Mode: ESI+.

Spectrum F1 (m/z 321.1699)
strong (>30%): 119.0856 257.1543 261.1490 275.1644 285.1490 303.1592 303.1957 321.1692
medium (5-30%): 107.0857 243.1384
Ion C18H25O5+, likely [M+H]+ of C18H24O5; structure open. Confidence 0.90. tR 8.3 min.
Fragment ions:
  107.0857 = C8H11+
  119.0856 = C9H11+
  243.1384 = C16H19O2+
  257.1543 = C17H21O2+
  261.1490 = C16H21O3+
  275.1644 = C17H23O3+
  285.1490 = C18H21O3+
  303.1592 = C18H23O4+
  321.1692 = C18H25O5+ (precursor)

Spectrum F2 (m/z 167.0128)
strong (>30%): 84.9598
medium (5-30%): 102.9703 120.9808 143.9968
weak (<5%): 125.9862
Reads as inorganic or metal-containing ion. Confidence 0.80. tR 8.5 min.

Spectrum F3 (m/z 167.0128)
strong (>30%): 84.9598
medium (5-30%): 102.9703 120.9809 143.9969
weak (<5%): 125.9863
Reads as inorganic or metal-containing ion. Confidence 0.80. tR 8.0 min.

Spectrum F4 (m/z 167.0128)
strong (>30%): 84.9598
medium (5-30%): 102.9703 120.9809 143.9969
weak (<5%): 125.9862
Reads as inorganic or metal-containing ion. Confidence 0.80. tR 8.1 min.

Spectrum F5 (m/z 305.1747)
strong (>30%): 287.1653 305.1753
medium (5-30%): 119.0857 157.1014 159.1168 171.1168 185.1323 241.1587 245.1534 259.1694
The ion is C18H25O4+. Confidence 1.00. tR 8.0 min.
Fragment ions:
  119.0857 = C9H11+
  157.1014 = C12H13+
  159.1168 = C12H15+
  171.1168 = C13H15+
  185.1323 = C14H17+
  241.1587 = C17H21O+
  245.1534 = C16H21O2+
  259.1694 = C17H23O2+
  305.1753 = C18H25O4+ (precursor)

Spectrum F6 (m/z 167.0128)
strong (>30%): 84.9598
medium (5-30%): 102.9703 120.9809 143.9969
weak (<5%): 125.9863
Reads as inorganic or metal-containing ion. Confidence 0.80. tR 8.8 min.

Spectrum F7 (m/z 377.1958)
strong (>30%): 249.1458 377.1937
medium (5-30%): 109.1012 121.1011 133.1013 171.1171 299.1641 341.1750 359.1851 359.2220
Neutral losses: H2O to 359.1851, 2 H2O to 341.1750. Low-mass fragments fit 171.1171 C13H15+, 133.1013 C10H13+, 121.1011 C9H13+, 109.1012 C8H13+. tR 8.8 min.

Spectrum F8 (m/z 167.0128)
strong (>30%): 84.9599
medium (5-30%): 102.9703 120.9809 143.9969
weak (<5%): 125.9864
Reads as inorganic or metal-containing ion. Confidence 0.80. tR 8.2 min.

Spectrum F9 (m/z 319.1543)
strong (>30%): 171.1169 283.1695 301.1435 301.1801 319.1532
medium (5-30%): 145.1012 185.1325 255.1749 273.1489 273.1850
The ion is C18H23O5+. Confidence 1.00. tR 7.9 min.
Fragment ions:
  171.1169 = C13H15+
  185.1325 = C14H17+
  273.1489 = C17H21O3+
  301.1435 = C18H21O4+
  319.1532 = C18H23O5+ (precursor)

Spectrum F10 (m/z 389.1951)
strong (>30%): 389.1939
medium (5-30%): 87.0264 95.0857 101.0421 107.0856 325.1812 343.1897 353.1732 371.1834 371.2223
The ion is C22H29O6+. Confidence 1.00. tR 8.7 min.
Fragment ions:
  95.0857 = C7H11+
  107.0856 = C8H11+
  343.1897 = C21H27O4+
  389.1939 = C22H29O6+ (precursor)

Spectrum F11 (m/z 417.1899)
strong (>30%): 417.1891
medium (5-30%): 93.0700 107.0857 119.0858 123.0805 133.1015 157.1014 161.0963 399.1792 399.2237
Tentative composition C21H30NaO7+. Confidence 0.72. tR 7.8 min.
Fragment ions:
  93.0700 = C7H9+
  107.0857 = C8H11+
  119.0858 = C9H11+
  123.0805 = C8H11O+
  133.1015 = C10H13+
  157.1014 = C12H13+
  161.0963 = C11H13O+
  399.1792 = C21H28NaO6+
  417.1891 = C21H30NaO7+ (precursor)

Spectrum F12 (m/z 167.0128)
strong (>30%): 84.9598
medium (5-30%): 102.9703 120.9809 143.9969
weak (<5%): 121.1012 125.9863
Reads as inorganic or metal-containing ion. Confidence 0.80. tR 7.8 min.

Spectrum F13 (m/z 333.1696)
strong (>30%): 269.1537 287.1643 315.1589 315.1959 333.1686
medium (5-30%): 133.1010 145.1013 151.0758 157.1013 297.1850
The ion is C19H25O5+. Confidence 1.00. tR 8.2 min.
Fragment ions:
  133.1010 = C10H13+
  151.0758 = C9H11O2+
  157.1013 = C12H13+
  269.1537 = C18H21O2+
  287.1643 = C18H23O3+
  315.1589 = C19H23O4+
  333.1686 = C19H25O5+ (precursor)

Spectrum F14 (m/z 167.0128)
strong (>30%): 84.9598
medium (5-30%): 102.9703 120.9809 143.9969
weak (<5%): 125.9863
Reads as inorganic or metal-containing ion. Confidence 0.80. tR 8.4 min.

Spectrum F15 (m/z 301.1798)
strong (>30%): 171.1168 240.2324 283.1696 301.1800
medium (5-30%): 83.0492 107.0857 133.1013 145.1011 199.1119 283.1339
The ion is C19H25O3+. Confidence 1.00. tR 8.7 min.
Fragment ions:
  83.0492 = C5H7O+
  107.0857 = C8H11+
  133.1013 = C10H13+
  171.1168 = C13H15+
  199.1119 = C14H15O+
  283.1696 = C19H23O2+
  301.1800 = C19H25O3+ (precursor)

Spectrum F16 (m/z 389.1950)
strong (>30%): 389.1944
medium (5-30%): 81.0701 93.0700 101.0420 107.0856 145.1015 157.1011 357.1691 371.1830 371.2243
The ion is C22H29O6+. Confidence 1.00. tR 8.6 min.
Fragment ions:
  81.0701 = C6H9+
  93.0700 = C7H9+
  107.0856 = C8H11+
  157.1011 = C12H13+
  357.1691 = C21H25O5+
  389.1944 = C22H29O6+ (precursor)

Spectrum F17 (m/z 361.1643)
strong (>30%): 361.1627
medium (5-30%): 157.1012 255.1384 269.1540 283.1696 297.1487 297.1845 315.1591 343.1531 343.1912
Ion C20H25O6+, likely [M+H]+ of C20H24O6; structure open. Confidence 0.74. tR 7.8 min.
Fragment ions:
  157.1012 = C12H13+
  255.1384 = C17H19O2+
  269.1540 = C18H21O2+
  283.1696 = C19H23O2+
  297.1487 = C19H21O3+
  315.1591 = C19H23O4+
  361.1627 = C20H25O6+ (precursor)

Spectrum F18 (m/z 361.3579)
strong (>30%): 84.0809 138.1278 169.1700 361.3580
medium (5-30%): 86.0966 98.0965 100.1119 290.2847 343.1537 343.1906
Low-mass fragments fit 169.1700 C10H21N2+, 138.1278 C9H16N+, 100.1119 C6H14N+, 98.0965 C6H12N+, 86.0966 C5H12N+, 84.0809 C5H10N+. Possible markers: 86.0966 (leucine or isoleucine immonium), 84.0809 (lysine or pipecolate immonium). Ranked ion formulas (unconfirmed): C24H45N2+ (score 0.44, explains 73%). tR 8.3 min.

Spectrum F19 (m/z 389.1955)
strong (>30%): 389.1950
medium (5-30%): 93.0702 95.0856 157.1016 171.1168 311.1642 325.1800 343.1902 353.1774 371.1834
Tentative composition C22H29O6+. Confidence 0.85. tR 7.8 min.
Fragment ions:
  93.0702 = C7H9+
  95.0856 = C7H11+
  157.1016 = C12H13+
  171.1168 = C13H15+
  311.1642 = C20H23O3+
  325.1800 = C21H25O3+
  343.1902 = C21H27O4+
  389.1950 = C22H29O6+ (precursor)

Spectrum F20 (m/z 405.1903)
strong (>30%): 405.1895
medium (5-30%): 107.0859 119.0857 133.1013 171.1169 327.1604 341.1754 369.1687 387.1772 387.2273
Ion C22H29O7+, likely [M+H]+ of C22H28O7; structure open. Confidence 0.71. tR 7.8 min.
Fragment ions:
  107.0859 = C8H11+
  119.0857 = C9H11+
  133.1013 = C10H13+
  171.1169 = C13H15+
  341.1754 = C21H25O4+
  405.1895 = C22H29O7+ (precursor)

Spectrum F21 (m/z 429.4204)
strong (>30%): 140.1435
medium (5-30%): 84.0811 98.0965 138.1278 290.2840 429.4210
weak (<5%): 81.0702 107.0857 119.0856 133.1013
[M+H]+ of C29H52N2; a weak lead is CC(C)=CCNCCCCN(CC=C(C)C)CC1C(C)=CCC2C(C)(C)CCCC12C or something close to it. Confidence 0.51. tR 8.4 min.
Chance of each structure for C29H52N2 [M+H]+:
  CC(C)=CCNCCCCN(CC=C(C)C)CC1C(C)=CCC2C(C)(C)CCCC12C, p=43%
  not listed, p=57%
Fragment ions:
  84.0811 = C5H10N+
  98.0965 = C6H12N+
  138.1278 = C9H16N+
  140.1435 = C9H18N+
  290.2840 = C20H36N+
  429.4210 = C29H53N2+ (precursor)

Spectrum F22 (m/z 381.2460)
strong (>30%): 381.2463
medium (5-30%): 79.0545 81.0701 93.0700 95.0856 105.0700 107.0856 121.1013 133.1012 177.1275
Low-mass fragments fit 133.1012 C10H13+, 121.1013 C9H13+, 107.0856 C8H11+, 105.0700 C8H9+, 95.0856 C7H11+, 93.0700 C7H9+, 81.0701 C6H9+, 79.0545 C6H7+. Ranked ion formulas (unconfirmed): C22H37O3S+ (score 0.47, explains 100%). tR 8.3 min.

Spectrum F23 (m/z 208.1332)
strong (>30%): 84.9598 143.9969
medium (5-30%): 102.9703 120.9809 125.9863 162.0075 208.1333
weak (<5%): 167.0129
Tentative composition C12H18NO2+. Some main peaks are unassigned, so the spectrum may be mixed. tR 8.2 min.

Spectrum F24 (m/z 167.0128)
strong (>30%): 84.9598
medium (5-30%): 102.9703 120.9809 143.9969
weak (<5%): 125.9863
Reads as inorganic or metal-containing ion. Confidence 0.80. tR 8.6 min.

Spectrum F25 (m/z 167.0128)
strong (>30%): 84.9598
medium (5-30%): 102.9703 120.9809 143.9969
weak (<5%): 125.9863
Reads as inorganic or metal-containing ion. Confidence 0.80. tR 8.7 min.

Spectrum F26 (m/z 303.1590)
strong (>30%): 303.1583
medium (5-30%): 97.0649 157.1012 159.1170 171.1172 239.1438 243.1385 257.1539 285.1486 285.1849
The ion is C18H23O4+. Confidence 1.00. tR 8.5 min.
Fragment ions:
  97.0649 = C6H9O+
  157.1012 = C12H13+
  159.1170 = C12H15+
  171.1172 = C13H15+
  239.1438 = C17H19O+
  243.1385 = C16H19O2+
  257.1539 = C17H21O2+
  285.1486 = C18H21O3+
  303.1583 = C18H23O4+ (precursor)

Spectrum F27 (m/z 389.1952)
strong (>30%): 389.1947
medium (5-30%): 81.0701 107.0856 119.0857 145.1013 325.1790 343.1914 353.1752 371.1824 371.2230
Tentative composition C22H29O6+. Confidence 0.67. tR 8.3 min.
Fragment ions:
  81.0701 = C6H9+
  107.0856 = C8H11+
  119.0857 = C9H11+
  325.1790 = C21H25O3+
  343.1914 = C21H27O4+
  353.1752 = C22H25O4+
  389.1947 = C22H29O6+ (precursor)

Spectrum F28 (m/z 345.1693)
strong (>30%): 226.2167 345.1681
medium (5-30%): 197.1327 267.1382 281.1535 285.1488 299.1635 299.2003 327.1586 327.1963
The ion is C20H25O5+. tR 8.4 min.

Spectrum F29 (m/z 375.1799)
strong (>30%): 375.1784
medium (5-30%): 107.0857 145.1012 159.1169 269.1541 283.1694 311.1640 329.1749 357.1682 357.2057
The ion is C21H27O6+. Confidence 1.00. tR 7.9 min.
Fragment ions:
  107.0857 = C8H11+
  159.1169 = C12H15+
  269.1541 = C18H21O2+
  283.1694 = C19H23O2+
  311.1640 = C20H23O3+
  329.1749 = C20H25O4+
  375.1784 = C21H27O6+ (precursor)

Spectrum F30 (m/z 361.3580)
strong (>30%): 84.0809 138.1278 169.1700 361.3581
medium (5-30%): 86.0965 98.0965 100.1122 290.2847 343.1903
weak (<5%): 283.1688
Ranked ion formulas (unconfirmed): C24H45N2+ (score 0.53, explains 74%). If C24H45N2+: fragment formulas: 290.2847 C20H36N+, 169.1700 C10H21N2+, 138.1278 C9H16N+, 100.1122 C6H14N+, 98.0965 C6H12N+, 86.0965 C5H12N+, 84.0809 C5H10N+. tR 8.2 min.

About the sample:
Source given for the study: environmental samples
Mass spectrometer: Q Exactive
Sample: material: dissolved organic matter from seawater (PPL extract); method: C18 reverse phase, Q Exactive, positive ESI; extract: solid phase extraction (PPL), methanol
Study: Lab ETNP 2017 and 2018
Repository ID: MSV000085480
